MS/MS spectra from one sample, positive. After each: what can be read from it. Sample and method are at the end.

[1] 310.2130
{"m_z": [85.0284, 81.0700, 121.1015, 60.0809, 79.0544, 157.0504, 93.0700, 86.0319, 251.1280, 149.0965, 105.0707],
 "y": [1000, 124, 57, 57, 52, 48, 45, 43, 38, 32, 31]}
By mass alone: 60.0809 C3H10N+. Ranked ion formulas (unconfirmed): C16H28N3O3+ (95% of fragment height). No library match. Retention 11.5 min.

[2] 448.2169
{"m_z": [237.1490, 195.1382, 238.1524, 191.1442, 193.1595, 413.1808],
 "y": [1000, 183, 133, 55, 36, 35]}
C20H34NO10+; most likely C20H30O10 as [M+NH4]+. No structure assigned. (p = 0.72). Retention 11.6 min.
Peak assignments: m/z 191.1442 C13H19O+; m/z 195.1382 C12H19O2+; m/z 237.1490 C14H21O3+

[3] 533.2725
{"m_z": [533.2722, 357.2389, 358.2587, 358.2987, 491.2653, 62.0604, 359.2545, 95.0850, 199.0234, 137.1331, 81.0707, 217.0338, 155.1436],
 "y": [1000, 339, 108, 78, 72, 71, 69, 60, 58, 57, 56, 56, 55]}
C27H42NaO9+; most likely C27H42O9 as [M+Na]+. No structure assigned. Class: Steroids and steroid derivatives. A better scan would help confirm this. (p = 0.83). Retention 11.4 min.
Peak assignments: m/z 81.0707 C6H9+; m/z 137.1331 C10H17+; m/z 155.1436 C10H19O+; m/z 357.2389 C21H34NaO3+; m/z 533.2722 precursor
Structure candidates for C27H42O9 [M+Na]+, most likely first: 17alpha-hydroxypregnanolone glucuronide, CC(=O)C1(O)CCC2C3CCC4CC(OC5OC(C(=O)O)C(O)C(O)C5O)CCC4(C)C3CCC21C (6%); CC12CCC(O)CC1CCC1C2CCC2(C)C(C(=O)COC3OC(C(=O)O)C(O)C(O)C3O)CCC12 (5%); not listed (89%)

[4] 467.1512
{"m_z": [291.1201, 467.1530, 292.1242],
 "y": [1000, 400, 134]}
Best ion formula, uncertain: C20H28NaO11+. (p = 0.63). Retention 11.8 min.
Peak assignments: m/z 291.1201 C14H20NaO5+; m/z 467.1530 precursor

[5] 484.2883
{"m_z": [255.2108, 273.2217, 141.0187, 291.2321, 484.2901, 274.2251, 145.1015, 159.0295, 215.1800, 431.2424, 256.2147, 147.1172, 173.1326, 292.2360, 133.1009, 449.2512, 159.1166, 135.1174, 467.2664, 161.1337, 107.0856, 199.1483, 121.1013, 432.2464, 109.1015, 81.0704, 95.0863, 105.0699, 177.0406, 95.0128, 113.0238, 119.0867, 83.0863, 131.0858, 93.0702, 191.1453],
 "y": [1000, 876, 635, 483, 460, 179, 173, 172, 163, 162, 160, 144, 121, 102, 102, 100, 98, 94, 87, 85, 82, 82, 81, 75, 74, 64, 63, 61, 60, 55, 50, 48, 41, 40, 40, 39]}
Likely Androsterone glucuronide, CC12CCC3C(CCC4CC(OC5OC(C(=O)O)C(O)C(O)C5O)CCC43C)C1CCC2=O or a close isomer (C25H38O8, [M+NH4]+). Class: Steroids and steroid derivatives. (p = 0.75). Retention 11.9 min.
Peak assignments: m/z 81.0704 C6H9+; m/z 83.0863 C6H11+; m/z 95.0128 C5H3O2+; m/z 95.0863 C7H11+; m/z 105.0699 C8H9+; m/z 107.0856 C8H11+; m/z 109.1015 C8H13+; m/z 113.0238 C5H5O3+; m/z 119.0867 C9H11+; m/z 121.1013 C9H13+; m/z 133.1009 C10H13+; m/z 135.1174 C10H15+; m/z 141.0187 C6H5O4+; m/z 145.1015 C11H13+; m/z 147.1172 C11H15+; m/z 159.0295 C6H7O5+; m/z 159.1166 C12H15+; m/z 161.1337 C12H17+; m/z 173.1326 C13H17+; m/z 177.0406 C6H9O6+; m/z 199.1483 C15H19+; m/z 215.1800 C16H23+; m/z 255.2108 C19H27+; m/z 273.2217 C19H29O+; m/z 291.2321 C19H31O2+; m/z 431.2424 C25H35O6+; m/z 449.2512 C25H37O7+; m/z 467.2664 C25H39O8+; m/z 484.2901 precursor
Structure candidates for C25H38O8 [M+NH4]+, most likely first: Androsterone glucuronide, CC12CCC3C(CCC4CC(OC5OC(C(=O)O)C(O)C(O)C5O)CCC43C)C1CCC2=O (75%); 5alpha-dihydrotestosterone 17-O-(beta-glucuronate), CC12CCC(=O)CC1CCC1C2CCC2(C)C(OC3OC(C(=O)O)C(O)C(O)C3O)CCC12 (5%); not listed (20%)

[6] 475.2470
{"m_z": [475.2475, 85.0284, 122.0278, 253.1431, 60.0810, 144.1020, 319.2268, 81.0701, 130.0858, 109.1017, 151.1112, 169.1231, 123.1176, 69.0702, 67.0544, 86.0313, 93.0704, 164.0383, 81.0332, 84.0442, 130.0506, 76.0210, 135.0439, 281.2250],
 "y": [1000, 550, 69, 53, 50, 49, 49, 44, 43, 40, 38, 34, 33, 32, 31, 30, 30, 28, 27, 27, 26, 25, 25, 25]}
C22H39N2O7S+; most likely C22H38N2O7S as [M+H]+. No structure assigned. (p = 0.77). Retention 11.3 min.
Peak assignments: m/z 60.0810 C3H10N+; m/z 67.0544 C5H7+; m/z 69.0702 C5H9+; m/z 76.0210 C2H6NS+; m/z 81.0332 C5H5O+; m/z 81.0701 C6H9+; m/z 84.0442 C4H6NO+; m/z 85.0284 C4H5O2+; m/z 93.0704 C7H9+; m/z 109.1017 C8H13+; m/z 122.0278 C3H8NO2S+; m/z 123.1176 C9H15+; m/z 130.0506 C5H8NO3+; m/z 130.0858 C6H12NO2+; m/z 135.0439 C8H7O2+; m/z 144.1020 C7H14NO2+; m/z 151.1112 C10H15O+; m/z 164.0383 C5H10NO3S+; m/z 169.1231 C10H17O2+; m/z 253.1431 C14H21O4+; m/z 475.2475 precursor
Structure candidates for C22H38N2O7S [M+H]+, most likely first: CCCCCC=CC(CC(=O)OC(CC(=O)[O-])C[N+](C)(C)C)SCC(NC(C)=O)C(=O)O (in silico) (15%); not listed (85%)

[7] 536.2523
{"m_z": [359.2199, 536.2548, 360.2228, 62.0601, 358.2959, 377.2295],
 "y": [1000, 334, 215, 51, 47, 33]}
By mass alone: 62.0601 C2H8NO+. Ranked ion formulas (unconfirmed): C24H42NO10S+ (100% of fragment height). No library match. Retention 11.3 min.

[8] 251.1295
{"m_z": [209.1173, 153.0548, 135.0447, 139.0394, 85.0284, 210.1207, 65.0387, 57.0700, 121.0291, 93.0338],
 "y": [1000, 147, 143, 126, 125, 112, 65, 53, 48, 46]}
C14H19O4+; most likely C14H18O4 as [M+H]+. No structure assigned. (p = 0.77). Retention 11.8 min.
Peak assignments: m/z 57.0700 C4H9+; m/z 65.0387 C5H5+; m/z 85.0284 C4H5O2+; m/z 93.0338 C6H5O+; m/z 121.0291 C7H5O2+; m/z 135.0447 C8H7O2+; m/z 139.0394 C7H7O3+; m/z 153.0548 C8H9O3+; m/z 209.1173 C12H17O3+

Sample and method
Organism: Homo sapiens
MS platform: impact II
Study design: Comparison of full-scan, data-dependent and data-independent acquisition modes in untargeted LC-MS metabolomics. A standard mixture of 134 endogenous metabolites and a human urine sample were analysed at high and low amounts. These runs are reversed-phase positive mode DDA.
Dose: High concentration
Method: reversed-phase, positive mode
Material: urine
Data set: MetaboLights MTBLS1572 - GNPS Comparison of Full-Scan, Data-Dependent, and Data-Independent Acquisition Modes in Liquid Chromatography-Mass Spectrometry Based Untargeted Metabolomics.
